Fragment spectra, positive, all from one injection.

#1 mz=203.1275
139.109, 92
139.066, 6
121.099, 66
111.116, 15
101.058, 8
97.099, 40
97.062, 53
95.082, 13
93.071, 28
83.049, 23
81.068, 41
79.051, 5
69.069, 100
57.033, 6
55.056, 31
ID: The ion is C10H19O4+. This scan alone may not settle the call. Much of the strong signal is not assigned to this ion. Eluted at 16.1 min.

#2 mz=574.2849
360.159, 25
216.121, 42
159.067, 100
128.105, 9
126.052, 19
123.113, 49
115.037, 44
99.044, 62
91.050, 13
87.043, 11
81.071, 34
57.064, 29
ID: Tentative composition C27H44NO12+. Eluted at 17.0 min.
Peak assignments: m/z 81.071 C6H9+; m/z 87.043 C4H7O2+; m/z 99.044 C5H7O2+; m/z 216.121 C10H18NO4+

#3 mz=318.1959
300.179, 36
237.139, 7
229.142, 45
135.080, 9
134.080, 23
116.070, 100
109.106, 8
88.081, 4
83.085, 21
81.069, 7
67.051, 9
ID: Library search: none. No confident formula. Low-mass fragments fit 116.070 C5H10NO2+, 83.085 C6H11+. Eluted at 16.6 min.

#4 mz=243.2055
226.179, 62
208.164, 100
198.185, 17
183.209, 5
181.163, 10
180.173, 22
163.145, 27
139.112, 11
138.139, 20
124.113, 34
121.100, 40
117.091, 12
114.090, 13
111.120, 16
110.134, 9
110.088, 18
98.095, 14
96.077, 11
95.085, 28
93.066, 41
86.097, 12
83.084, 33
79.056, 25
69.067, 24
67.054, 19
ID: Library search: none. No confident formula. Losses from the precursor: NH3 to 226.179. Low-mass fragments fit 139.112 C9H15O+, 117.091 C6H13O2+, 98.095 C6H12N+, 95.085 C7H11+, 86.097 C5H12N+, 67.054 C5H7+. Eluted at 17.2 min.

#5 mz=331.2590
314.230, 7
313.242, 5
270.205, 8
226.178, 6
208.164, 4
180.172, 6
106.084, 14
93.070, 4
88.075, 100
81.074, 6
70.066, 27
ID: Likely formula C17H34N2O4 ([M+H]+, ion C17H35N2O4+). Eluted at 16.6 min.
Peak assignments: m/z 70.066 C4H8N+; m/z 88.075 C4H10NO+; m/z 93.070 C7H9+; m/z 226.178 C13H24NO2+ loss of C4H11NO2; m/z 270.205 C15H28NO3+ loss of C2H7NO; m/z 314.230 C17H32NO4+ loss of NH3

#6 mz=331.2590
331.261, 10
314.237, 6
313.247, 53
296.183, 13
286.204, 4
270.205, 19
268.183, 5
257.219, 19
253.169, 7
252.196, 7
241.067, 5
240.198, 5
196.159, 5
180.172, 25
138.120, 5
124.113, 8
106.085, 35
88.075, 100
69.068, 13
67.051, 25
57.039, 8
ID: Tentative composition C17H35N2O4+. This scan alone may not settle the call. Eluted at 16.4 min.
Peak assignments: m/z 88.075 C4H10NO+; m/z 106.085 C4H12NO2+; m/z 124.113 C8H14N+; m/z 252.196 C15H26NO2+ loss of C2H9NO2; m/z 270.205 C15H28NO3+ loss of C2H7NO; m/z 313.247 C17H33N2O3+ loss of H2O; m/z 331.261 C17H35N2O4+ (precursor)

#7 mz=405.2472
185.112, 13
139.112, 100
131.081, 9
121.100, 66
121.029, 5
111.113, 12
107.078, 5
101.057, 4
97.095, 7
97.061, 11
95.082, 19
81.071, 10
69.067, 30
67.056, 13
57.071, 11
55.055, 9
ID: Tentative composition C20H37O8+. Eluted at 16.1 min.
Peak assignments: m/z 55.055 C4H7+; m/z 57.071 C4H9+; m/z 121.029 C7H5O2+; m/z 121.100 C9H13+; m/z 139.112 C9H15O+
Possible structures for C10H18O4 [2M+H]+ (probability): Sebacic acid, O=C(O)CCCCCCCCC(=O)O, p=0.30; not listed, p=0.70

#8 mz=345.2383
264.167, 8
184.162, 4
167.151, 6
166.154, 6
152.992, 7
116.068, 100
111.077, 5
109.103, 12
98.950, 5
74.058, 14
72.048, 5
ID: The ion is C17H33N2O5+. This scan alone may not settle the call. Eluted at 17.6 min.

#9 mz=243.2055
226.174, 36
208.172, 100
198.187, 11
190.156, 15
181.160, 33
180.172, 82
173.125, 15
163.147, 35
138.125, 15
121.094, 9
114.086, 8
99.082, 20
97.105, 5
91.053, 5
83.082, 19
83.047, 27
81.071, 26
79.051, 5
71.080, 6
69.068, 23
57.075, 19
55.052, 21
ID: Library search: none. No confident formula. Eluted at 17.2 min.

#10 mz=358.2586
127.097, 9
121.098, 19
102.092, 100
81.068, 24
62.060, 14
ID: Tentative composition C19H36NO5+. Eluted at 16.4 min.
Peak assignments: m/z 62.060 C2H8NO+; m/z 102.092 C5H12NO+

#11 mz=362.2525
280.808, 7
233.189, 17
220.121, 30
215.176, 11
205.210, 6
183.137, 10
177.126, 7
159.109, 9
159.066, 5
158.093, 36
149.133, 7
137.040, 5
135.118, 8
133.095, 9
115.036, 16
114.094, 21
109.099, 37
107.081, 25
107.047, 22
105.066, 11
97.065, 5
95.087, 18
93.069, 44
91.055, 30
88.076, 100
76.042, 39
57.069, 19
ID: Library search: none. No confident formula. Low-mass fragments fit 149.133 C11H17+, 135.118 C10H15+, 107.081 C3H11N2O2+, 91.055 C7H7+, 88.076 C4H10NO+, 57.069 C4H9+. Commonly read as 91.055 (benzyl or tropylium), though other structures fit. Eluted at 14.8 min.

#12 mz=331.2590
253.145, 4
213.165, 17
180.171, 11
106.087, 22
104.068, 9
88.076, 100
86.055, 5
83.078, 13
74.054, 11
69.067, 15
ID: Likely formula C17H34N2O4 ([M+H]+, ion C17H35N2O4+). This scan alone may not settle the call. Eluted at 16.9 min.
Peak assignments: m/z 88.076 C4H10NO+; m/z 106.087 C4H12NO2+

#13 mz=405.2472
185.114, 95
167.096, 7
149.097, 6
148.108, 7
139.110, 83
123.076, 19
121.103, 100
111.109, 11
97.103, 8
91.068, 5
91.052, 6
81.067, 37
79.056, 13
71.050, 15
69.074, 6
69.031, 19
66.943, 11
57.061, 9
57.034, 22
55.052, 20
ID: Tentative composition C20H37O8+. This ion alone may not settle the call. Much of the strong signal is not assigned to this ion. Eluted at 16.3 min.

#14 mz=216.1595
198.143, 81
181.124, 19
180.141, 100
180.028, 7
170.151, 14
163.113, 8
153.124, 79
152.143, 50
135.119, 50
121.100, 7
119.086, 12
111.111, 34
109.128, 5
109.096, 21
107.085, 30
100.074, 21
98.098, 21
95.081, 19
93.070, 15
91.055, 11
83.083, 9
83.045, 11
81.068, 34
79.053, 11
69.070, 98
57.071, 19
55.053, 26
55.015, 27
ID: Likely formula C11H21NO3 ([M+H]+, ion C11H22NO3+). Eluted at 15.5 min.

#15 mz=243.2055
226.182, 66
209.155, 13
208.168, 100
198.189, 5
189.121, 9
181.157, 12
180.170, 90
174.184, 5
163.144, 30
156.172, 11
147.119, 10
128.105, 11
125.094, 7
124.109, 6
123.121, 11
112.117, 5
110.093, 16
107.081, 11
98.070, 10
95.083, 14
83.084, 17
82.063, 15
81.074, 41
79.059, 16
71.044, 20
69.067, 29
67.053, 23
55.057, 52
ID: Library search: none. No confident formula. Losses from the precursor: H2O + NH3 to 208.168. Low-mass fragments fit 174.184 C10H24NO+, 107.081 C3H11N2O2+, 83.084 C6H11+. Eluted at 17.0 min.

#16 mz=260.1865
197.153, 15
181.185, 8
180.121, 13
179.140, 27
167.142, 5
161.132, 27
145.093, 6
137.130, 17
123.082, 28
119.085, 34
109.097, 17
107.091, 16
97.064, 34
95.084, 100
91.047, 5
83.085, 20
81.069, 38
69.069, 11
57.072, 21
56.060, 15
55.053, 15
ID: Tentative composition C13H26NO4+. Eluted at 16.2 min.
Peak assignments: m/z 55.053 C4H7+; m/z 69.069 C5H9+ loss of C8H17NO4; m/z 81.069 C6H9+ loss of C7H17NO4; m/z 83.085 C6H11+ loss of C7H15NO4; m/z 95.084 C7H11+ loss of C6H15NO4; m/z 97.064 C6H9O+ loss of C7H17NO3; m/z 119.085 C9H11+ loss of C4H15NO4; m/z 161.132 C12H17+ loss of CH9NO4; m/z 167.142 C11H19O+ loss of C2H7NO3; m/z 180.121 C7H18NO4+ loss of C6H8; m/z 197.153 C12H21O2+ loss of CH5NO2

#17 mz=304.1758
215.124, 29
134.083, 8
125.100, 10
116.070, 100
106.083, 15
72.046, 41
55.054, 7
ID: Likely formula C14H25NO6 ([M+H]+, ion C14H26NO6+). Eluted at 14.5 min.
Peak assignments: m/z 55.054 C4H7+; m/z 72.046 C3H6NO+; m/z 116.070 C5H10NO2+ loss of C9H16O4

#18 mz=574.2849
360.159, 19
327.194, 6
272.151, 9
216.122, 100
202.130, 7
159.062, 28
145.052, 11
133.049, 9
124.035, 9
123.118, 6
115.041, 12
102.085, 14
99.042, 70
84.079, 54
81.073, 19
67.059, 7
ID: Tentative composition C27H44NO12+. This scan alone may not settle the call. Eluted at 17.2 min.

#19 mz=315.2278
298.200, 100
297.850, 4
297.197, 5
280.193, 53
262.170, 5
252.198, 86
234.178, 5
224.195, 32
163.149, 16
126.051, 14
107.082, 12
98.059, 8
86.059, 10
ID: The ion is C16H31N2O4+. This scan alone may not settle the call. Eluted at 16.4 min.

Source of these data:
MS platform: 6530A Q-TOF LC/MS
Run type: pooled QC
Study: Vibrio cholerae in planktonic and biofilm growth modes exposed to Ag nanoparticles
